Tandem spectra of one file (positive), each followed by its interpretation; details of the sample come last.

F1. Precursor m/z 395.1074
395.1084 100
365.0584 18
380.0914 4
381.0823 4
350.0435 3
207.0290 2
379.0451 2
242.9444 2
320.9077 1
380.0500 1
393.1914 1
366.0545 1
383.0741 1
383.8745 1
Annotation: Composition C20H20NaO7+; not identified further. This scan alone may not settle the call. Retention time: 4.9 min.

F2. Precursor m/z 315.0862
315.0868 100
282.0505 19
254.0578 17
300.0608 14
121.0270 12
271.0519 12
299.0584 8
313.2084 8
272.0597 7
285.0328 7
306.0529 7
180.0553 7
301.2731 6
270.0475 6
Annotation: Ion C17H15O6+, likely [M+H]+ of C17H14O6; structure open. Retention time: 4.7 min.

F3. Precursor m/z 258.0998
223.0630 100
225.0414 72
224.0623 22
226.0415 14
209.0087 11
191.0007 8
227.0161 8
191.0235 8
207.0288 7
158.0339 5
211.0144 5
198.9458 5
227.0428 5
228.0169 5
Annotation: Likely siloxane background ion. Estimated probability 0.95. Retention time: 4.8 min.

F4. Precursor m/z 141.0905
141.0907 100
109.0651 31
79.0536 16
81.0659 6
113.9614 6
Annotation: Ion C8H13O2+, likely [M+H]+ of C8H12O2; structure open. Estimated probability 0.78. Retention time: 4.5 min.
Peaks:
  m/z 79.0536 C6H7+
  m/z 109.0651 C7H9O+
  m/z 141.0907 C8H13O2+ (precursor)
Structure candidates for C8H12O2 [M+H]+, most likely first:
  2-methoxy-3-methylcyclohex-2-en-1-one, COC1=C(C)CCCC1=O, p=6%
  2-methoxy-5-methylcyclohexa-1,5-dien-1-ol, COC1=C(O)C=C(C)CC1, p=5%
  none of these, p=89%

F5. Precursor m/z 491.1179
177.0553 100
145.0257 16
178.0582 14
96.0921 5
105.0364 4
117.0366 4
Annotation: Ion formula probably C23H23O12+. This scan alone may not settle the call. Retention time: 3.3 min.

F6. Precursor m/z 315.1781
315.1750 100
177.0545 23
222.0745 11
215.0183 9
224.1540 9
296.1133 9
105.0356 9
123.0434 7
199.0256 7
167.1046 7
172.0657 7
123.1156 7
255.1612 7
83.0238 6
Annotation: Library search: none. No formula scored well. Low-mass fragments fit 83.0238 C3H3N2O+. Retention time: 3.5 min.

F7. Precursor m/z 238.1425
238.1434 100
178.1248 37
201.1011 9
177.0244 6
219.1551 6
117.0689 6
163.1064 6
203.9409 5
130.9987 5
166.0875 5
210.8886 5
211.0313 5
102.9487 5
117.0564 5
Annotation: Ion formula probably C13H20NO3+. Retention time: 4.7 min.

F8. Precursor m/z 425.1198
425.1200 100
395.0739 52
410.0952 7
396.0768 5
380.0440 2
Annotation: [M+Na]+ of C21H22O8; best candidate, uncertain: Nobiletin, COc1ccc(-c2cc(=O)c3c(OC)c(OC)c(OC)c(OC)c3o2)cc1OC. Likely class: Flavonoids. Estimated probability 0.69. Retention time: 5.3 min.
Peaks:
  m/z 395.0739 C19H16NaO8+
  m/z 410.0952 C20H19NaO8+•
  m/z 425.1200 C21H22NaO8+ (precursor)
Structure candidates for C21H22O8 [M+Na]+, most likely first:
  Nobiletin, COc1ccc(-c2cc(=O)c3c(OC)c(OC)c(OC)c(OC)c3o2)cc1OC, p=69%
  none of these, p=31%

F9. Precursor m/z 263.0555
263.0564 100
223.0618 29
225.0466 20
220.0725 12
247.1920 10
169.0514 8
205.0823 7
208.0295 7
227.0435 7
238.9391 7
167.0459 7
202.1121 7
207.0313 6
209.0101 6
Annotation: Likely siloxane background ion. This scan alone may not settle the call. Estimated probability 0.93. Retention time: 4.8 min.

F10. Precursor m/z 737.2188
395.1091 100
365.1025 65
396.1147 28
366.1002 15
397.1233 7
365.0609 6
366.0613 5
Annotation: Ion formula probably C32H42NaO18+. This scan alone may not settle the call. Estimated probability 0.56. Retention time: 4.9 min.

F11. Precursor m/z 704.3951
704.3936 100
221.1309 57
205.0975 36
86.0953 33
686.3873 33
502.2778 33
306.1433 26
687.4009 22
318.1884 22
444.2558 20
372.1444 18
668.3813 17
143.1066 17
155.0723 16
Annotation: Ion C34H54N7O9+, likely [M+H]+ of C34H53N7O9; structure open. This scan alone may not settle the call. Estimated probability 0.80. Retention time: 4.5 min.
Peaks:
  m/z 86.0953 C5H12N+
  m/z 143.1066 C8H15O2+
  m/z 155.0723 C11H9N+•
  m/z 205.0975 C11H13N2O2+
  m/z 221.1309 C17H17+
  m/z 686.3873 C34H52N7O8+
  m/z 704.3936 C34H54N7O9+ (precursor)

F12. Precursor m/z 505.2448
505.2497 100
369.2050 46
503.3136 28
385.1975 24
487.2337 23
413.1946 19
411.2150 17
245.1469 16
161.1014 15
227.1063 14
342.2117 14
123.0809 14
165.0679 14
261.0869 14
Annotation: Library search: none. No formula scored well. Neutral losses: H2O to 487.2337. Low-mass fragments fit 123.0809 C8H11O+. Retention time: 5.1 min.

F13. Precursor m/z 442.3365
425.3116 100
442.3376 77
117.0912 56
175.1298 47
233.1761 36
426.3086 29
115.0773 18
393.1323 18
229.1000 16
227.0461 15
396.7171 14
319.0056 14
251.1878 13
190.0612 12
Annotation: Ion formula probably C21H48NO8+. Retention time: 4.3 min.

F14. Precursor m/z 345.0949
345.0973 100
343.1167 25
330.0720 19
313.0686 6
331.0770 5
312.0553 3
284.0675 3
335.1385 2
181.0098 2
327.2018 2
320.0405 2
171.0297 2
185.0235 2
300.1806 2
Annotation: Composition C18H17O7+; not identified further. This scan alone may not settle the call. Retention time: 4.9 min.

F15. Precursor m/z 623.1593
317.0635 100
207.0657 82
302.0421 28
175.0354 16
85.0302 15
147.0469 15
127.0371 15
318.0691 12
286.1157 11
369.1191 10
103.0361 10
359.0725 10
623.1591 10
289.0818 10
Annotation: Ion C28H31O16+, likely [M+H]+ of C28H30O16; structure open. This scan alone may not settle the call. Estimated probability 0.74. Retention time: 3.0 min.
Peaks:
  m/z 207.0657 C11H11O4+
  m/z 302.0421 C15H10O7+•
  m/z 317.0635 C16H13O7+
  m/z 359.0725 C18H15O8+
  m/z 369.1191 C17H21O9+
  m/z 623.1591 C28H31O16+ (precursor)

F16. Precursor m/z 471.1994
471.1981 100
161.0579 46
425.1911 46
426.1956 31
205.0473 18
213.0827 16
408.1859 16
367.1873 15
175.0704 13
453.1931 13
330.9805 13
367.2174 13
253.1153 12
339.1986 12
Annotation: Ion formula probably C26H31O8+. This scan alone may not settle the call. Retention time: 4.9 min.

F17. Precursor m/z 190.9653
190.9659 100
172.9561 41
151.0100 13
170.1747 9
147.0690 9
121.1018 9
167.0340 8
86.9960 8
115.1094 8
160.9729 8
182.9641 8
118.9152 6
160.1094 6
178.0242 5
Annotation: Ion C7H5Cl2O2+, likely [M+H]+ of C7H4Cl2O2; structure open. Retention time: 4.0 min.

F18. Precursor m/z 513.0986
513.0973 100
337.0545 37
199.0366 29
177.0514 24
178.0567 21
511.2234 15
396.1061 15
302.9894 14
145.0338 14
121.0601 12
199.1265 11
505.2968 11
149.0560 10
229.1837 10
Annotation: Ion formula probably C23H22NaO12+. This scan alone may not settle the call. Retention time: 3.4 min.

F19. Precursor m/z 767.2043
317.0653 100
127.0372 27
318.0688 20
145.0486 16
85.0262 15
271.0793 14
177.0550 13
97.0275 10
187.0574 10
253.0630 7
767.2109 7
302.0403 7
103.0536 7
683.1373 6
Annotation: Ion C34H39O20+, likely [M+H]+ of C34H38O20; structure open. This scan alone may not settle the call. Estimated probability 0.78. Retention time: 3.3 min.
Peaks:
  m/z 97.0275 C5H5O2+
  m/z 103.0536 C8H7+
  m/z 145.0486 C6H9O4+
  m/z 177.0550 C10H9O3+
  m/z 271.0793 C12H15O7+
  m/z 317.0653 C16H13O7+

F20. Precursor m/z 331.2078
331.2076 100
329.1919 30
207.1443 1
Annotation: Ion formula probably C15H32NaO6+. This ion alone may not settle the call. Retention time: 3.0 min.

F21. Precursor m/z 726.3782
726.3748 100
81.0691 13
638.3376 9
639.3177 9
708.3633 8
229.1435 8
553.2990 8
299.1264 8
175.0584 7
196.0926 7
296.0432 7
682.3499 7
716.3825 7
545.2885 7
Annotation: Ion C34H53N7NaO9+, likely [M+Na]+ of C34H53N7O9; structure open. This scan alone may not settle the call. Estimated probability 0.72. Retention time: 4.5 min.
Peaks:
  m/z 81.0691 C6H9+
  m/z 639.3177 C31H46N5NaO8+•
  m/z 708.3633 C34H51N7NaO8+
  m/z 726.3748 C34H53N7NaO9+ (precursor)

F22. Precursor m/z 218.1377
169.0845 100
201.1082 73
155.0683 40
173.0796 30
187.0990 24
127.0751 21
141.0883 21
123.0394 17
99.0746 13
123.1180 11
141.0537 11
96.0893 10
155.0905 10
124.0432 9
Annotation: Composition C10H20NO4+; not identified further. This scan alone may not settle the call. Retention time: 4.6 min.

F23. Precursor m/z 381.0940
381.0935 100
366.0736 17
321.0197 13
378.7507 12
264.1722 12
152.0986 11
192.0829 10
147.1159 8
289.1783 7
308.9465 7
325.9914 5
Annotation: Ion formula probably C19H18NaO7+. This scan alone may not settle the call. Retention time: 4.0 min.

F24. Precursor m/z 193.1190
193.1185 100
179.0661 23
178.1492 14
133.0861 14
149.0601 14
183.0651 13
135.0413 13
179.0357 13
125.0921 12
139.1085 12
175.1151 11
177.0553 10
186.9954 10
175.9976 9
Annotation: Composition C10H18NaO2+; not identified further. This ion alone may not settle the call. Retention time: 3.2 min.

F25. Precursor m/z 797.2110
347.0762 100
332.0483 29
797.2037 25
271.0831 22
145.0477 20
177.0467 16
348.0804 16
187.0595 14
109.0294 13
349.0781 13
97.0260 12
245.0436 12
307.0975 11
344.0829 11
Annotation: Composition C35H41O21+; not identified further. This scan alone may not settle the call. Retention time: 3.3 min.

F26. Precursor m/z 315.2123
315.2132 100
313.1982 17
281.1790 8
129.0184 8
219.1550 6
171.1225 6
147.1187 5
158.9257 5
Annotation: Composition C15H32NaO5+; not identified further. This ion alone may not settle the call. Retention time: 4.6 min.

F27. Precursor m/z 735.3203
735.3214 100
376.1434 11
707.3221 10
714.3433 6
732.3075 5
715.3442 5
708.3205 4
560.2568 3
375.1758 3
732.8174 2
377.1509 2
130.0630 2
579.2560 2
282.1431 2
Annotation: Tentatively Citrusin II, CC1NC(=O)C2CCCN2C(=O)CNC(=O)CNC(=O)C(Cc2c[nH]c3ccccc23)NC(=O)C(Cc2ccccc2)NC(=O)C2CCCN2C1=O or a related isomer (C37H44N8O7, [M+Na]+). This scan alone may not settle the call. Estimated probability 0.50. Retention time: 3.9 min.
Peaks:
  m/z 130.0630 C7H9NNa+
  m/z 707.3221 C36H44N8NaO6+
  m/z 735.3214 C37H44N8NaO7+ (precursor)

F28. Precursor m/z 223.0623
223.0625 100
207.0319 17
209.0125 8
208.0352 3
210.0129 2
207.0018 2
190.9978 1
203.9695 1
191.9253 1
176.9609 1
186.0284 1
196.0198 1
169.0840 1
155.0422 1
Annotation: Likely siloxane background ion. Estimated probability 0.95. Retention time: 4.8 min.

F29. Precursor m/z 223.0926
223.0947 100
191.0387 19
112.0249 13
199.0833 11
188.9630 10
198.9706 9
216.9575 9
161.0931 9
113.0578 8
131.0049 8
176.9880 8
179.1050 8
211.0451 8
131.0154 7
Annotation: Ion formula probably C10H16NaO4+. This ion alone may not settle the call. Retention time: 4.7 min.

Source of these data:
Sample origin: Citrus sinensis
Mass spectrometer: maXis 4G
Study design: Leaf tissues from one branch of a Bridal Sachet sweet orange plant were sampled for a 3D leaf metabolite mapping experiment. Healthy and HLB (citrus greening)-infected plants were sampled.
Run details: extract: ethanol (100%); material: leaf
Study: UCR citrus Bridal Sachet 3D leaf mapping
Keywords: citrus, orange, HLB, greening, leaf
MassIVE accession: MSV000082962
